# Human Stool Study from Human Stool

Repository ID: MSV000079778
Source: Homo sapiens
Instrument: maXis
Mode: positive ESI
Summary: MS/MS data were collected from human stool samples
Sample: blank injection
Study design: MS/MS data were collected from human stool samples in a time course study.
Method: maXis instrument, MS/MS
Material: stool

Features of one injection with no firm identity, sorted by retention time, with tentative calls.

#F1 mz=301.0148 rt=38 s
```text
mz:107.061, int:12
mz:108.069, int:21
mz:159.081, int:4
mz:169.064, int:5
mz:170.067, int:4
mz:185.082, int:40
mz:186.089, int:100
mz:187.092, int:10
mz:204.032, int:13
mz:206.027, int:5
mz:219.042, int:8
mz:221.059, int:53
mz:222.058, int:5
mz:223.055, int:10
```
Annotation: Mass differences fit SO3 to 221.059. Ranked ion formulas (unconfirmed): C10H10ClN4O3S+ (score 0.13, explains 84%).

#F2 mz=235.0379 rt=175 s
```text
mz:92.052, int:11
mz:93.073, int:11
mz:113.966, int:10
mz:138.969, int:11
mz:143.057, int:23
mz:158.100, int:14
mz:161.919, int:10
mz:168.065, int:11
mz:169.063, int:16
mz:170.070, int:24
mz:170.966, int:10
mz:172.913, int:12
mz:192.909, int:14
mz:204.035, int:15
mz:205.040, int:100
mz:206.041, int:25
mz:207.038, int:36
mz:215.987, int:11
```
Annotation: Best ion formula, uncertain: C10H8ClN4O+. Much of the strong signal is not assigned to this ion.

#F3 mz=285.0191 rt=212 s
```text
mz:92.050, int:12, assignment:C6H6N+
mz:93.071, int:5, assignment:C7H9+
mz:108.046, int:61
mz:126.901, int:5
mz:130.017, int:9, assignment:C4H5ClN3+
mz:132.016, int:12
mz:134.966, int:5, assignment:C4H4ClOS+
mz:139.113, int:5
mz:142.972, int:5, assignment:C6H4ClS+
mz:156.012, int:100, assignment:C6H6NO2S+
mz:157.049, int:6, assignment:C8H5N4+
mz:158.010, int:12, assignment:C5H5ClN3O+
mz:168.999, int:5
mz:191.977, int:5
mz:197.017, int:6
mz:207.991, int:6
mz:227.905, int:5
mz:237.149, int:5
```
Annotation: Tentatively Sulfachloropyridazine, Nc1ccc(S(=O)(=O)Nc2ccc(Cl)nn2)cc1 (C10H9ClN4O2S, [M+H]+). Class: Benzene and substituted derivatives.
Structure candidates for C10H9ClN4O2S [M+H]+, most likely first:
  62% Sulfachloropyridazine, Nc1ccc(S(=O)(=O)Nc2ccc(Cl)nn2)cc1
  32% Sulfaclozine, Nc1ccc(S(=O)(=O)Nc2cncc(Cl)n2)cc1
  6% something else

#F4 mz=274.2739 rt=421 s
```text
mz:97.989, int:1
mz:102.091, int:3, assignment:C5H12NO+
mz:106.087, int:6, assignment:C4H12NO2+
mz:152.945, int:2
mz:157.810, int:1
mz:170.953, int:2
mz:173.043, int:1
mz:182.899, int:1
mz:193.971, int:2
mz:206.974, int:2
mz:209.896, int:1
mz:211.985, int:1
mz:212.234, int:2
mz:230.247, int:5, assignment:C14H32NO+ (loss of C2H4O)
mz:256.263, int:17, assignment:C16H34NO+ (loss of H2O)
mz:257.268, int:2
mz:270.779, int:1
mz:274.275, int:100, assignment:C16H36NO2+ (precursor)
```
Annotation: Likely formula C16H35NO2 ([M+H]+, ion C16H36NO2+).
Structure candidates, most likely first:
  11% Palmitic acid, CCCCCCCCCCCCCCCC(=O)O as [M+NH4]+
  6% Lauryldiethanolamine, CCCCCCCCCCCCN(CCO)CCO as [M+H]+
  83% something else

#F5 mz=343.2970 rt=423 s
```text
mz:101.950, int:5
mz:106.019, int:4
mz:109.106, int:5
mz:109.123, int:5
mz:111.900, int:5
mz:114.853, int:5
mz:149.136, int:5
mz:183.177, int:12
mz:221.002, int:5
mz:223.976, int:5
mz:236.147, int:5
mz:240.232, int:100, assignment:C15H30NO+
mz:240.271, int:9, assignment:C16H34N+
mz:241.237, int:20
mz:261.074, int:5
mz:285.167, int:4
mz:286.189, int:5
mz:341.229, int:5
```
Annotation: Best ion formula, uncertain: C19H39N2O3+. Class: Carboxylic acids and derivatives.

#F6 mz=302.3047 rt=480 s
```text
mz:102.092, int:5, assignment:C5H12NO+
mz:103.098, int:5
mz:106.088, int:7, assignment:C4H12NO2+
mz:107.059, int:4
mz:135.118, int:3, assignment:C10H15+
mz:141.072, int:4
mz:145.102, int:3
mz:161.093, int:4
mz:178.095, int:4
mz:198.893, int:4
mz:205.043, int:4
mz:212.160, int:4
mz:240.223, int:4
mz:258.273, int:6
mz:263.906, int:5
mz:284.295, int:39, assignment:C18H38NO+ (loss of H2O)
mz:285.298, int:13
mz:302.306, int:100, assignment:C18H40NO2+ (precursor)
```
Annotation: Best ion formula, uncertain: C18H40NO2+.

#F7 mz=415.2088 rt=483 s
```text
mz:91.053, int:11
mz:103.058, int:10
mz:107.086, int:36, assignment:C8H11+
mz:112.992, int:8
mz:115.952, int:10
mz:116.057, int:8
mz:119.086, int:100, assignment:C9H11+
mz:120.090, int:16
mz:133.066, int:20, assignment:C9H9O+
mz:135.082, int:8, assignment:C9H11O+
mz:136.083, int:9
mz:140.977, int:9
mz:140.999, int:8
mz:195.138, int:8
mz:243.088, int:9, assignment:C11H15O6+
mz:313.029, int:9
mz:331.216, int:8
mz:356.098, int:8
```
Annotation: Likely formula C22H32O6 ([M+Na]+, ion C22H32NaO6+).

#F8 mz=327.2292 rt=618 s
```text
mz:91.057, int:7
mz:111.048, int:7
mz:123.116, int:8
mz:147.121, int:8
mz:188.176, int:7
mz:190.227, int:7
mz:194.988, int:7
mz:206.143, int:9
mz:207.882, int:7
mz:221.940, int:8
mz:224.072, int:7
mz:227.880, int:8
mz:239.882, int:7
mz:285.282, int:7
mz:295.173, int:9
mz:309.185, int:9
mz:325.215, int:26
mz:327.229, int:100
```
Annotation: Best ion formula, uncertain: C20H32NaO2+. A better scan would help confirm this.
